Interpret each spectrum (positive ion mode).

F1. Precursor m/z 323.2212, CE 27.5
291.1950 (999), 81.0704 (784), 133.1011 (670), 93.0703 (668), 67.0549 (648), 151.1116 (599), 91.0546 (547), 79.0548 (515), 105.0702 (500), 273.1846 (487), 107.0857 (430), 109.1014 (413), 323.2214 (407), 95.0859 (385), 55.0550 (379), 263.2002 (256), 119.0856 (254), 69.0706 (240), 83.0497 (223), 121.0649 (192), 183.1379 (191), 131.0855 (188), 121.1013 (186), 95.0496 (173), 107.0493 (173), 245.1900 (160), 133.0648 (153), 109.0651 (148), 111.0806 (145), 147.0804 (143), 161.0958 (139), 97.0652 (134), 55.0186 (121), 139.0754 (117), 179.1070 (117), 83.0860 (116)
A weak lead: FA 18:4;O2 methyl ester, C19H30O4, [M+H]+.
Annotated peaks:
- 55.0186: C3H3O+
- 55.0550: C4H7+
- 67.0549: C5H7+
- 69.0706: C5H9+
- 79.0548: C6H7+
- 81.0704: C6H9+
- 83.0497: C5H7O+
- 83.0860: C6H11+
- 91.0546: C7H7+
- 93.0703: C7H9+
- 95.0496: C6H7O+
- 95.0859: C7H11+
- 97.0652: C6H9O+
- 105.0702: C8H9+
- 107.0493: C7H7O+
- 107.0857: C8H11+
- 109.0651: C7H9O+
- 109.1014: C8H13+
- 111.0806: C7H11O+
- 119.0856: C9H11+
- 121.0649: C8H9O+
- 121.1013: C9H13+
- 131.0855: C10H11+
- 133.0648: C9H9O+
- 133.1011: C10H13+
- 139.0754: C8H11O2+
- 147.0804: C10H11O+
- 151.1116: C10H15O+
- 161.0958: C11H13O+
- 179.1070: C11H15O2+
- 183.1379: C11H19O2+
- 245.1900: C17H25O+ (C2H6O3 lost)
- 263.2002: C17H27O2+ (C2H4O2 lost)
- 273.1846: C18H25O2+ (CH6O2 lost)
- 291.1950: C18H27O3+ (CH4O lost)
- 323.2214: precursor

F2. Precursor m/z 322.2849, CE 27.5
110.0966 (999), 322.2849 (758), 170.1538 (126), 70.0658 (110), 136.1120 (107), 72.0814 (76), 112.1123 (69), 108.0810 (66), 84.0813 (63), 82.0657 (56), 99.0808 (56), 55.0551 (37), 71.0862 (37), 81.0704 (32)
Ion C19H36N3O+, likely [M+H]+ of C19H35N3O; structure open.
Annotated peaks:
- 70.0658: C4H8N+
- 72.0814: C4H10N+
- 82.0657: C5H8N+
- 84.0813: C5H10N+
- 99.0808: C6H11O+
- 108.0810: C7H10N+
- 110.0966: C7H12N+
- 112.1123: C7H14N+
- 136.1120: C9H14N+
- 170.1538: C10H20NO+
- 322.2849: precursor

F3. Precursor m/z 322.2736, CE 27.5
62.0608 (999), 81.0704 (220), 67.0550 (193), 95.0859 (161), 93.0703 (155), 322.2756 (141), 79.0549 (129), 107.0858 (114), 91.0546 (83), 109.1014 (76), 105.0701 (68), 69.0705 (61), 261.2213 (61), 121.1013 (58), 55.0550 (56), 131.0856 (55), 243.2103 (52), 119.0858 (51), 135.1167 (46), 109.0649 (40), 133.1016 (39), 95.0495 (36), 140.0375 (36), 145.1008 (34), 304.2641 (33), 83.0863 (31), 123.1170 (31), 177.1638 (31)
A weak lead: NAE 18:3, C20H35NO2, [M+H]+.
Annotated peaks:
- 55.0550: C4H7+
- 62.0608: C2H8NO+
- 67.0550: C5H7+
- 69.0705: C5H9+
- 79.0549: C6H7+
- 81.0704: C6H9+
- 91.0546: C7H7+
- 93.0703: C7H9+
- 95.0859: C7H11+
- 105.0701: C8H9+
- 107.0858: C8H11+
- 109.0649: C7H9O+
- 109.1014: C8H13+
- 119.0858: C9H11+
- 121.1013: C9H13+
- 131.0856: C10H11+
- 135.1167: C10H15+
- 243.2103: C18H27+ (C2H9NO2 lost)
- 261.2213: C18H29O+ (C2H7NO lost)
- 322.2756: precursor

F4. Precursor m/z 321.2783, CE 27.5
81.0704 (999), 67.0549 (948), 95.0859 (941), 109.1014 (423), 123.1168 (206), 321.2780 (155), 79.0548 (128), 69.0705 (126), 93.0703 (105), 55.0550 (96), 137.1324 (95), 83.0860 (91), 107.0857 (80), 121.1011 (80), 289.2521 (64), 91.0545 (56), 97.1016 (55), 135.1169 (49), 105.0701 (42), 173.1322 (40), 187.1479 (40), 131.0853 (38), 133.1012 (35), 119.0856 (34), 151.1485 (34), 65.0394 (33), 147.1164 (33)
A weak lead: FA 20:2;O methyl ester, C21H38O3, [M+H-H2O]+.
Annotated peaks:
- 55.0550: C4H7+
- 67.0549: C5H7+
- 69.0705: C5H9+
- 79.0548: C6H7+
- 81.0704: C6H9+
- 83.0860: C6H11+
- 91.0545: C7H7+
- 93.0703: C7H9+
- 95.0859: C7H11+
- 97.1016: C7H13+
- 105.0701: C8H9+
- 107.0857: C8H11+
- 109.1014: C8H13+
- 121.1011: C9H13+
- 123.1168: C9H15+
- 135.1169: C10H15+
- 137.1324: C10H17+
- 173.1322: C13H17+
- 289.2521: C20H33O+ (CH4O lost)
- 321.2780: precursor

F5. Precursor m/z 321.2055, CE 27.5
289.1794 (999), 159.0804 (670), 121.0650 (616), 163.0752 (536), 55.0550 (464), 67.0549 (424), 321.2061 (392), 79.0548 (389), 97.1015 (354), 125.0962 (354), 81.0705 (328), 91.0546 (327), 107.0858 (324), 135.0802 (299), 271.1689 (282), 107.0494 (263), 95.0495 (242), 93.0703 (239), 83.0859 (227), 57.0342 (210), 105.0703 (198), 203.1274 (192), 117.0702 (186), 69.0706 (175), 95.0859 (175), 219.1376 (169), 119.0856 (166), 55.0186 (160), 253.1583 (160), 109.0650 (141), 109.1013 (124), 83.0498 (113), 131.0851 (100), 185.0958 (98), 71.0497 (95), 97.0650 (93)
A weak lead: FA 18:5;O2 methyl ester, C19H28O4, [M+H]+.
Annotated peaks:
- 55.0186: C3H3O+
- 55.0550: C4H7+
- 57.0342: C3H5O+
- 67.0549: C5H7+
- 69.0706: C5H9+
- 71.0497: C4H7O+
- 79.0548: C6H7+
- 81.0705: C6H9+
- 83.0498: C5H7O+
- 83.0859: C6H11+
- 91.0546: C7H7+
- 93.0703: C7H9+
- 95.0495: C6H7O+
- 95.0859: C7H11+
- 97.0650: C6H9O+
- 97.1015: C7H13+
- 105.0703: C8H9+
- 107.0494: C7H7O+
- 107.0858: C8H11+
- 109.0650: C7H9O+
- 109.1013: C8H13+
- 117.0702: C9H9+
- 119.0856: C9H11+
- 121.0650: C8H9O+
- 125.0962: C8H13O+
- 131.0851: C10H11+
- 135.0802: C9H11O+
- 159.0804: C11H11O+
- 163.0752: C10H11O2+
- 203.1274: C10H19O4+
- 219.1376: C14H19O2+
- 253.1583: C18H21O+ (CH8O3 lost)
- 271.1689: C18H23O2+ (CH6O2 lost)
- 289.1794: C18H25O3+ (CH4O lost)
- 321.2061: precursor

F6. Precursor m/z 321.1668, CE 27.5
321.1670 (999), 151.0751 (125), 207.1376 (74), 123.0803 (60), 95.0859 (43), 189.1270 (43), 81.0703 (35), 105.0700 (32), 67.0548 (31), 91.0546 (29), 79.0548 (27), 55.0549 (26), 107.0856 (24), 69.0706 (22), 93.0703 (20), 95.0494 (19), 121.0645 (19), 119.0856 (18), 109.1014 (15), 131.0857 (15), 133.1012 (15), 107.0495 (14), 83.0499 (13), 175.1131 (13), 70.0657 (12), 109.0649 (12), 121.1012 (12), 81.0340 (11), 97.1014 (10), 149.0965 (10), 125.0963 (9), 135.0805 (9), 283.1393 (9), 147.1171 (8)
Ion C16H26NaO5+, likely [M+Na]+ of C16H26O5; structure open.
Annotated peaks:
- 55.0549: C4H7+
- 67.0548: C5H7+
- 69.0706: C5H9+
- 79.0548: C6H7+
- 81.0340: C5H5O+
- 81.0703: C6H9+
- 83.0499: C5H7O+
- 91.0546: C7H7+
- 93.0703: C7H9+
- 95.0494: C6H7O+
- 95.0859: C7H11+
- 97.1014: C7H13+
- 105.0700: C8H9+
- 107.0495: C7H7O+
- 107.0856: C8H11+
- 109.0649: C7H9O+
- 109.1014: C8H13+
- 119.0856: C9H11+
- 121.0645: C8H9O+
- 121.1012: C9H13+
- 123.0803: C8H11O+
- 125.0963: C8H13O+
- 131.0857: C10H11+
- 133.1012: C10H13+
- 135.0805: C9H11O+
- 147.1171: C11H15+
- 149.0965: C10H13O+
- 151.0751: C9H11O2+
- 189.1270: C13H17O+
- 207.1376: C13H19O2+
- 321.1670: precursor
Chance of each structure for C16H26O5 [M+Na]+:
- Artemether, COC1OC2OC3(C)CCC4C(C)CCC(C1C)C24OO3 (0.15)
- CC1CCC2C(C)C(O)OC3OC4(C)CCC1C32COO4 (0.13)
- CC1CCC2(C)C(C)C(O)OC3OC4(C)CCC1C32OO4 (0.09)
- none of these (0.63)

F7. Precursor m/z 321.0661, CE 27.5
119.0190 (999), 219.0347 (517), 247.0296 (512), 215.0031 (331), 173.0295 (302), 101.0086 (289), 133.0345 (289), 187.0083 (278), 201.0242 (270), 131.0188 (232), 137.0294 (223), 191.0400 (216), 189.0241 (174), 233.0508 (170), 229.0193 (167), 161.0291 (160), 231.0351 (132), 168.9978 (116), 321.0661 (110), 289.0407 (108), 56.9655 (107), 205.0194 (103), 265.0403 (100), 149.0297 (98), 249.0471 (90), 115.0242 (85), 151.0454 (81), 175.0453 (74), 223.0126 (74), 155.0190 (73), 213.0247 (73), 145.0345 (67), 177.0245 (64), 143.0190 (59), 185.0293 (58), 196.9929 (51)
Neutral losses: CH4O to 289.0407, C5H8O4 to 189.0241.

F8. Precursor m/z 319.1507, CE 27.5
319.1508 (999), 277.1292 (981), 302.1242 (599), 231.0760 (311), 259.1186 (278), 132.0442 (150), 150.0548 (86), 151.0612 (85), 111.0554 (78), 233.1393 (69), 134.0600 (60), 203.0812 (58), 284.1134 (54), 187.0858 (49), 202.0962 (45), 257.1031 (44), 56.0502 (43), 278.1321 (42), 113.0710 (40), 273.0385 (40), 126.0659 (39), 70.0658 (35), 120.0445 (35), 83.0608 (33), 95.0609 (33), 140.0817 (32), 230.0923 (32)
Neutral losses: NH3 to 302.1242. By mass alone: 151.0612 C6H7N4O+, 111.0554 C5H7N2O+.

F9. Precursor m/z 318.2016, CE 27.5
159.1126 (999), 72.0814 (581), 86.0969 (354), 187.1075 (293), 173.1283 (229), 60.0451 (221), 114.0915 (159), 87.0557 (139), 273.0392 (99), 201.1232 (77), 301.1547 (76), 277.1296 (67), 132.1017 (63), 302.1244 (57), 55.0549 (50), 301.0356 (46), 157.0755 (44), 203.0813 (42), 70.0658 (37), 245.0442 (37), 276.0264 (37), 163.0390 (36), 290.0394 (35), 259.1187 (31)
Tentatively Ser-Val-Leu, CC(C)CC(NC(=O)C(NC(=O)C(N)CO)C(C)C)C(=O)O or a related isomer (C14H27N3O5, [M+H]+).
Annotated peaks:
- 55.0549: C4H7+
- 60.0451: C2H6NO+
- 72.0814: C4H10N+
- 86.0969: C5H12N+
- 87.0557: C3H7N2O+
- 114.0915: C6H12NO+
- 132.1017: C6H14NO2+
- 157.0755: C10H9N2+
- 159.1126: C7H15N2O2+
- 173.1283: C8H17N2O2+
- 187.1075: C8H15N2O3+
- 201.1232: C9H17N2O3+
Chance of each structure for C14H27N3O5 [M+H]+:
- Ser-Val-Ile, CCC(C)C(NC(=O)C(NC(=O)C(N)CO)C(C)C)C(=O)O (0.20)
- Ser-Val-Leu, CC(C)CC(NC(=O)C(NC(=O)C(N)CO)C(C)C)C(=O)O (0.15)
- Ser-Leu-Val, CC(C)CC(NC(=O)C(N)CO)C(=O)NC(C(=O)O)C(C)C (0.07)
- none of these (0.58)

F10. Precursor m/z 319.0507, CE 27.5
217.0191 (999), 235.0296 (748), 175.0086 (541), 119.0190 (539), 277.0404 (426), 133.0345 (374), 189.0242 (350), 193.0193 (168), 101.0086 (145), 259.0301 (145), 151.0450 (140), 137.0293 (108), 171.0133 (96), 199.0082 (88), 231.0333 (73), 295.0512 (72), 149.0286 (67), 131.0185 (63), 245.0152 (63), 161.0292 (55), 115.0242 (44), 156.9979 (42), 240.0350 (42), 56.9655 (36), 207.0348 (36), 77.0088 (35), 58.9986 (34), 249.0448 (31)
Neutral losses: C2H2O to 277.0404, C2H4O2 to 259.0301.

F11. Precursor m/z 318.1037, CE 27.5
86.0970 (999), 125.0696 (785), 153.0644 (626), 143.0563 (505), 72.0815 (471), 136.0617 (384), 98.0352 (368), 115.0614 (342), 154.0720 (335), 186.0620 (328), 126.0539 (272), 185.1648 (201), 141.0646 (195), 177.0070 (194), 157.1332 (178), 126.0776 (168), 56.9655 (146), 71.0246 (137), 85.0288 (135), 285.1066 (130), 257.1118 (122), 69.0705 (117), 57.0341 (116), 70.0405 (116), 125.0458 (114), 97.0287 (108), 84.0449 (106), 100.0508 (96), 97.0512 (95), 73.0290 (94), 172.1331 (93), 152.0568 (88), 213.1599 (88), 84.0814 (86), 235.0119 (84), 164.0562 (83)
Formula candidates: C10H16N5O7+ (74% of fragment height). Neutral losses: C5H8O4 to 186.0620. By mass alone: 136.0617 C5H6N5+, 100.0508 C3H6N3O+, 98.0352 C3H4N3O+, 97.0512 C3H5N4+, 97.0287 C5H5O2+, 86.0970 C5H12N+, 85.0288 C4H5O2+, 84.0814 C5H10N+, 84.0449 C4H6NO+, 73.0290 C3H5O2+, 71.0246 C2H3N2O+, 70.0405 C2H4N3+, 69.0705 C5H9+, 57.0341 C3H5O+.

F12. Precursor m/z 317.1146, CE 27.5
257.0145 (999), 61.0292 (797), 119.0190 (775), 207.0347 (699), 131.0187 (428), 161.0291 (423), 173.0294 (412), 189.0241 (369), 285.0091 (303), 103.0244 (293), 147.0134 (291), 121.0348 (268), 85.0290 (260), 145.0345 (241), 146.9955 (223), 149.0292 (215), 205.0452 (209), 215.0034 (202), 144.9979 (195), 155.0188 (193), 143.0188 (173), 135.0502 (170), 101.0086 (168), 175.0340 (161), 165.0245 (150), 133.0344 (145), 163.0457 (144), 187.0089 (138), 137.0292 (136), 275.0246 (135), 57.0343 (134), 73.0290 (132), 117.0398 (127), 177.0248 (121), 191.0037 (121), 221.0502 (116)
By mass alone: 85.0290 C4H5O2+, 73.0290 C3H5O2+.

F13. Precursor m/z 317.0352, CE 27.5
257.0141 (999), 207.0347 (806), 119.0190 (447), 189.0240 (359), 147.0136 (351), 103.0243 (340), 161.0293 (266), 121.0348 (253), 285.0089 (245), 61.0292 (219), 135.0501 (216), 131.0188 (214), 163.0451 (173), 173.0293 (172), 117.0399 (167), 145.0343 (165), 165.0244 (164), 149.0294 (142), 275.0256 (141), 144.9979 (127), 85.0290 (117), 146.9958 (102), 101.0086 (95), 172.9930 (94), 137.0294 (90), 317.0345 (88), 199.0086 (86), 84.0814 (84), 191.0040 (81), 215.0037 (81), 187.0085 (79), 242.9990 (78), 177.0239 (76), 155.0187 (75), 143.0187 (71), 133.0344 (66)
Neutral losses: CH4O to 285.0089, C2H2O to 275.0256, C2H4O2 to 257.0141. By mass alone: 85.0290 C4H5O2+, 84.0814 C5H10N+.

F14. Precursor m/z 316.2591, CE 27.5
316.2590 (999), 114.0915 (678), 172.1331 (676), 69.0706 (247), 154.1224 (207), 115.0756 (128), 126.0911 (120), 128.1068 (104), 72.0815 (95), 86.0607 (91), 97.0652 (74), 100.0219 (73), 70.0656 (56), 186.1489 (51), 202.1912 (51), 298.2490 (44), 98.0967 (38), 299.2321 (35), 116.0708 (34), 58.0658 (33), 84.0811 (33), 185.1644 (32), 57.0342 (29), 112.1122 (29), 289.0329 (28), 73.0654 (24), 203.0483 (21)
Ion C16H34N3O3+, likely [M+H]+ of C16H33N3O3; structure open.
Annotated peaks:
- 57.0342: C3H5O+
- 58.0658: C3H8N+
- 69.0706: C5H9+
- 70.0656: C4H8N+
- 72.0815: C4H10N+
- 84.0811: C5H10N+
- 86.0607: C4H8NO+
- 97.0652: C6H9O+
- 98.0967: C6H12N+
- 112.1122: C7H14N+
- 114.0915: C6H12NO+
- 115.0756: C6H11O2+
- 116.0708: C5H10NO2+
- 126.0911: C7H12NO+
- 128.1068: C7H14NO+
- 154.1224: C9H16NO+
- 172.1331: C9H18NO2+
- 185.1644: C10H21N2O+
- 186.1489: C10H20NO2+
- 202.1912: C10H24N3O+
- 298.2490: C16H32N3O2+ (H2O lost)
- 316.2590: precursor

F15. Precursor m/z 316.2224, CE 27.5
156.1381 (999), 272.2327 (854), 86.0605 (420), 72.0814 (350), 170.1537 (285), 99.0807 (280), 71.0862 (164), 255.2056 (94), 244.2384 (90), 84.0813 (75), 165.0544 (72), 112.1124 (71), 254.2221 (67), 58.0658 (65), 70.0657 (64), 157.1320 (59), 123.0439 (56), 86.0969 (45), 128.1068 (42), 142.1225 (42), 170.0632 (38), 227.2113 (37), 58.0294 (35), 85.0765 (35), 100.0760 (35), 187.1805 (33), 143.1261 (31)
Best ion formula, uncertain: C15H30N3O4+. This spectrum alone may not be enough to confirm it.
Annotated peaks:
- 58.0658: C3H8N+
- 70.0657: C4H8N+
- 71.0862: C5H11+
- 72.0814: C4H10N+
- 84.0813: C5H10N+
- 86.0605: C4H8NO+
- 86.0969: C5H12N+
- 99.0807: C6H11O+
- 112.1124: C7H14N+
- 123.0439: C7H7O2+
- 128.1068: C7H14NO+
- 142.1225: C8H16NO+
- 156.1381: C9H18NO+
- 165.0544: C9H9O3+
- 170.1537: C10H20NO+
- 244.2384: C13H30N3O+ (C2O3 lost)
- 254.2221: C14H28N3O+ (CH2O3 lost)
- 272.2327: C14H30N3O2+ (CO2 lost)
Chance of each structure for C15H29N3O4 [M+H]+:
- CC(C)C(N)C(=O)NC(C(=O)NC(C(=O)O)C(C)C)C(C)C (0.30)
- none of these (0.70)

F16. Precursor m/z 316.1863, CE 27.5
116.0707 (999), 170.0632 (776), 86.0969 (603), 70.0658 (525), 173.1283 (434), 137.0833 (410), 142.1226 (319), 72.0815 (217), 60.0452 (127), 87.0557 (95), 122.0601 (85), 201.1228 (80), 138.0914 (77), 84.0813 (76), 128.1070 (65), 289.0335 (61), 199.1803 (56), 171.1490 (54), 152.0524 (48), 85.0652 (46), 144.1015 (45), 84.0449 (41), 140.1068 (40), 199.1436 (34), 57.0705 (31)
Ion C14H26N3O5+, likely [M+H]+ of C14H25N3O5; structure open.
Annotated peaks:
- 60.0452: C2H6NO+
- 70.0658: C4H8N+
- 72.0815: C4H10N+
- 84.0449: C4H6NO+
- 84.0813: C5H10N+
- 85.0652: C5H9O+
- 86.0969: C5H12N+
- 87.0557: C3H7N2O+
- 116.0707: C5H10NO2+
- 122.0601: C7H8NO+
- 128.1070: C7H14NO+
- 137.0833: C8H11NO+•
- 138.0914: C8H12NO+
- 140.1068: C8H14NO+
- 142.1226: C8H16NO+
- 144.1015: C7H14NO2+
- 171.1490: C9H19N2O+
- 173.1283: C8H17N2O2+
- 199.1803: C11H23N2O+
- 201.1228: C9H17N2O3+
Chance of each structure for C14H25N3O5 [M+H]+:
- Ser-Leu-Pro, CC(C)CC(NC(=O)C(N)CO)C(=O)N1CCCC1C(=O)O (0.14)
- Ser-Ile-Pro, CCC(C)C(NC(=O)C(N)CO)C(=O)N1CCCC1C(=O)O (0.14)
- Leu-Ser-Pro, CC(C)CC(N)C(=O)NC(CO)C(=O)N1CCCC1C(=O)O (0.13)
- Thr-Val-Pro, CC(C)C(NC(=O)C(N)C(C)O)C(=O)N1CCCC1C(=O)O (0.10)
- Ile-Ser-Pro, CCC(C)C(N)C(=O)NC(CO)C(=O)N1CCCC1C(=O)O (0.09)
- none of these (0.40)

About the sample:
Source given for the study: Bombax ceiba
MS platform: Q Exactive
Title: Reference metabolome of Bombax ceiba, several tissues, redundant spectra removed
